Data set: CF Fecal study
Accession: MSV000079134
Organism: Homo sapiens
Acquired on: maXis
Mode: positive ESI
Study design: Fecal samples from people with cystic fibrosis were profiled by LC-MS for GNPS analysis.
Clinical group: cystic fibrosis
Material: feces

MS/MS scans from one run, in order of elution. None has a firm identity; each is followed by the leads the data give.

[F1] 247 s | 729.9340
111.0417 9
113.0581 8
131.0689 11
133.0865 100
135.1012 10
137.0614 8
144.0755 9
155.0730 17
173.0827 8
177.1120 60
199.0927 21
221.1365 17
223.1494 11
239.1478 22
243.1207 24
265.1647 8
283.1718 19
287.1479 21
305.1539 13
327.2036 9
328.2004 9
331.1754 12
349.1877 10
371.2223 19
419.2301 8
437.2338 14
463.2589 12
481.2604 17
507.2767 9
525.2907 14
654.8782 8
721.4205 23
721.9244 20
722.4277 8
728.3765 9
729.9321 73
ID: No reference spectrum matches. No formula scored well. Small ions: 144.0755 C5H10N3O2+, 135.1012 C6H15O3+, 133.0865 C6H13O3+. Possible markers: 133.0865 (polyethylene glycol unit).

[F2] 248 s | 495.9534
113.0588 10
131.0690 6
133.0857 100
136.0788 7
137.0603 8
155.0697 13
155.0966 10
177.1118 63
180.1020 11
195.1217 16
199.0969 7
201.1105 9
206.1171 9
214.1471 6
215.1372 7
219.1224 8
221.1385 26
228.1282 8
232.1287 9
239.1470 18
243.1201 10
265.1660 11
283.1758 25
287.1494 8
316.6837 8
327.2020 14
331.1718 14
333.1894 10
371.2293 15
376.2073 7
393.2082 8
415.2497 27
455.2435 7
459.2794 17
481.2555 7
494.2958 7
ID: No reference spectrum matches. No formula scored well.

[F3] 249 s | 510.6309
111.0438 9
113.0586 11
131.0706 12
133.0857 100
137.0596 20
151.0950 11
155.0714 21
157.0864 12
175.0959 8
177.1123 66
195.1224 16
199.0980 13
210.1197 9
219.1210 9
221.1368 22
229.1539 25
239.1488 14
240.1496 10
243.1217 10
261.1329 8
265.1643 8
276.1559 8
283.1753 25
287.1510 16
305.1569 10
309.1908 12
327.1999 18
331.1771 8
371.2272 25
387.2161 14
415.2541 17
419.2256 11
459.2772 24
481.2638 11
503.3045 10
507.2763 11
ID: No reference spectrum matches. No formula scored well. Small ions: 157.0864 C8H13O3+.

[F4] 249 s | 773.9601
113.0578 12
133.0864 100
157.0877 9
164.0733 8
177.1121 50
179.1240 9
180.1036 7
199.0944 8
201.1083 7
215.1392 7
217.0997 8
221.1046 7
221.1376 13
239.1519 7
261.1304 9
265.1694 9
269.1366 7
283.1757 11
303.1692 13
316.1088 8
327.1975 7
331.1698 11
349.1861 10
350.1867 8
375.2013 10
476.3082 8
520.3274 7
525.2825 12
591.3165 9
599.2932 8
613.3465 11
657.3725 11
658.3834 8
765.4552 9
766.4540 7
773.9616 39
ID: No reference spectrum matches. No formula scored well. Small ions: 133.0864 C6H13O3+. Possible markers: 133.0864 (polyethylene glycol unit).

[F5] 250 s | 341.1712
107.0483 3 C7H7O+
110.0243 4 C5H4NO2+
110.0595 6 C6H8NO+
112.0737 11
120.0835 4
126.0536 11
126.0923 5 C7H12NO+
136.0752 5 C8H10NO+
139.0629 6 C7H9NO2+•
140.0697 5 C7H10NO2+
142.1229 5 C8H16NO+ loss of C8H9NO5
154.0864 11 C8H12NO2+ loss of C8H13NO4
158.1177 3 C8H16NO2+ loss of C8H9NO4
164.0680 6
166.0516 8 C11H6N2+•
166.0858 14 C9H12NO2+ loss of C7H13NO4
182.0812 33 C9H12NO3+ loss of C7H13NO3
183.0815 10 C13H11O+ loss of C3H14N2O5
192.0608 3
193.0711 5 C7H13O6+ loss of C9H12N2
210.0775 7 C13H10N2O+•
253.1644 3
267.1703 3 C14H23N2O3+ loss of C2H2O3
279.1324 3 C14H19N2O4+ loss of C2H6O2
281.1663 5
295.1673 25
296.1762 4
323.1608 4 C16H23N2O5+ loss of H2O
325.1484 5
341.1709 100 precursor
ID: Ion formula probably C16H25N2O6+. Confidence 0.54.

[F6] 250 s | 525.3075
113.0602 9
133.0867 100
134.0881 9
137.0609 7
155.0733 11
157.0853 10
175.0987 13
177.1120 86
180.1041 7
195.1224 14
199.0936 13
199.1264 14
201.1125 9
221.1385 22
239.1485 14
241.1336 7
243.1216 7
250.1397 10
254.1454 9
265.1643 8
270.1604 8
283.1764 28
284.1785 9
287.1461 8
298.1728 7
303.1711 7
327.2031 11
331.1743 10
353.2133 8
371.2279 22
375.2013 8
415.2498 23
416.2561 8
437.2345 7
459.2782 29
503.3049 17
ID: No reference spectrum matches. No formula scored well. Small ions: 133.0867 C6H13O3+, 113.0602 C6H9O2+. Possible markers: 133.0867 (polyethylene glycol unit).

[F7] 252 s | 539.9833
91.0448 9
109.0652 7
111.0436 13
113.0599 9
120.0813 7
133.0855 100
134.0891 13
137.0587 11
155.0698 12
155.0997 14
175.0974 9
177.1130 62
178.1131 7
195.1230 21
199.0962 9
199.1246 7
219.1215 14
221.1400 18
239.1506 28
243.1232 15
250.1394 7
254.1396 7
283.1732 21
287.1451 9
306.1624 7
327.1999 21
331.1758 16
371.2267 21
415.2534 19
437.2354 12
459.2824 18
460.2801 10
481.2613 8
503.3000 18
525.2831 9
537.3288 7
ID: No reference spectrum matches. No formula scored well. Small ions: 120.0813 C8H10N+, 109.0652 C7H9O+.

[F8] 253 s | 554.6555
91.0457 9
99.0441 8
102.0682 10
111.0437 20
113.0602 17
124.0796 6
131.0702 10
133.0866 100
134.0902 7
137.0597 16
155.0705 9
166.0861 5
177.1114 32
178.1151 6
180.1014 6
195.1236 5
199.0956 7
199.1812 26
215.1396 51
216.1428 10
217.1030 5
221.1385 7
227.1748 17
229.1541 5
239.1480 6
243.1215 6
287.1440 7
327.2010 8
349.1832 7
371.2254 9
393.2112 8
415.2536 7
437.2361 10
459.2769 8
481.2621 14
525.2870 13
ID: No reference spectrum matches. No formula scored well. Small ions: 133.0866 C6H13O3+, 113.0602 C6H9O2+. Possible markers: 133.0866 (polyethylene glycol unit).

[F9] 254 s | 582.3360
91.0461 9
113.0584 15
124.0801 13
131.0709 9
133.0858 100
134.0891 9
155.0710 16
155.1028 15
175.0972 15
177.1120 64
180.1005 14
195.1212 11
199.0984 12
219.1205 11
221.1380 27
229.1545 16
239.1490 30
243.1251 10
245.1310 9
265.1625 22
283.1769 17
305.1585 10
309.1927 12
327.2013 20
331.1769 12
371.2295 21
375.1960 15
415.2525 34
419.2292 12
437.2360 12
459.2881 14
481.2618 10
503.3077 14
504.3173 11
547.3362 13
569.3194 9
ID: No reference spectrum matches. No formula scored well. Small ions: 155.0710 C8H11O3+, 131.0709 C6H11O3+.

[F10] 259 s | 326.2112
105.0707 24 C8H9+
149.1355 4
180.1015 5 C10H14NO2+ loss of C11H14
185.1633 4
245.1909 4 C17H25O+ loss of C4H3NO
285.2790 6
318.1125 5
324.1977 10
326.2115 100 precursor
ID: Ion formula probably C21H28NO2+. Confidence 0.72.

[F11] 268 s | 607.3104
124.0731 4
166.0865 6 C9H12NO2+
179.0881 4
180.1008 100 C10H14NO2+
181.1040 6
212.0866 5 C5H14N3O6+
215.1399 5 C10H19N2O3+
227.1710 7
236.1128 6 C9H18NO6+
244.0987 4
258.1440 4 C11H20N3O4+
287.1474 8
299.1362 15
301.1544 28 C17H21N2O3+
303.1676 21
305.1831 25
306.1873 7
315.1370 9 C22H19O2+
316.1183 7 C17H18NO5+
317.1469 16
318.1491 9 C21H20NO2+
324.1501 5 C22H18N3+
327.1655 7 C14H23N4O5+
343.1623 9
438.2832 4
472.2451 6
484.2415 5 C26H34N3O6+ loss of C7H9NO
485.2560 5
591.3169 6
605.2814 7
605.4205 5
607.3090 15 precursor
ID: Ion C33H43N4O7+, likely [M+H]+ of C33H42N4O7; structure open. Class: Tetrapyrroles and derivatives. This scan alone may not settle the call. Confidence 0.78.

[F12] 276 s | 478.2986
159.1106 5
166.0844 3
180.1014 6 C10H14NO2+
181.0985 3
184.0841 4
303.1729 4
343.1668 3
348.1660 4
355.1593 4
380.3307 100 C27H42N+ loss of H2O4S
381.3338 26
382.3405 8
398.3415 24 C27H44NO+ loss of SO3
399.3447 8
475.3154 3
476.2345 4
478.2984 66 precursor
ID: Ion formula probably C27H44NO4S+. Confidence 0.63.

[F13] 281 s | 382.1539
134.0473 9
149.1291 4
165.0215 3
166.0895 4
182.0483 95
183.0516 11
194.0492 31
195.0468 4 C10H11O2S+ loss of C6H13N5O2
210.1337 4 C9H16N5O+ loss of C7H8O3S
233.1179 4
250.1121 55 C11H16N5S+ loss of C5H8O4
251.1153 18
252.1114 7
260.1371 4
346.2706 7
363.2986 13
364.3173 7
380.1642 9
382.1544 100 precursor
ID: [M+H]+ of C16H23N5O4S, probably CSc1nc(NCC=C(C)C)c2ncn(C3OC(CO)C(O)C3O)c2n1. Class: Purine nucleosides. Confidence 0.72.
Candidates for C16H23N5O4S [M+H]+, with the chance of each: CSc1nc(NCC=C(C)C)c2ncn(C3OC(CO)C(O)C3O)c2n1: 0.72; none of these: 0.28

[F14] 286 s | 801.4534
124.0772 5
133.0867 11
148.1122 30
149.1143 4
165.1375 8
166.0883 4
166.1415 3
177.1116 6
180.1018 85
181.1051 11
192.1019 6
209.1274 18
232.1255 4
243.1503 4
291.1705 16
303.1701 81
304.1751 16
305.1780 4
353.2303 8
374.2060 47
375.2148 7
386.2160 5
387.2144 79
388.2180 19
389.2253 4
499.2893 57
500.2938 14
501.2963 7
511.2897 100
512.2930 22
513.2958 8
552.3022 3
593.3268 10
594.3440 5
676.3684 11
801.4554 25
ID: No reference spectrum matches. No formula scored well. Small ions: 148.1122 C10H14N+, 133.0867 C6H13O3+.

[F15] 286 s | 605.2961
102.0660 10 C3H8N3O+
124.0754 11 C7H10NO+
133.0857 22
144.0778 10
146.0941 23
148.1134 10
155.0977 13
166.0876 26
177.1128 22
178.1146 8
180.1024 100 C10H14NO2+
181.1062 11
188.1009 10
199.1286 13
210.1149 10
221.1390 31
243.1143 15 C14H15N2O2+
255.1100 9
259.1811 9 C16H23N2O+
265.1580 10 C19H21O+
285.1242 16 C16H17N2O3+
286.1196 12 C15H16N3O3+
287.1345 10 C11H19N4O5+
291.1689 11 C16H23N2O3+
299.1398 21 C17H19N2O3+
301.1565 23
302.1602 11
303.1326 19 C16H19N2O4+
303.1689 60 C17H23N2O3+
304.1314 11
304.1709 17
343.1625 8
353.2161 12
359.1574 13
480.2091 14
587.2850 10 C33H39N4O6+ loss of H2O
ID: Ion formula probably C33H41N4O7+. Class: Tetrapyrroles and derivatives. Confidence 0.54.
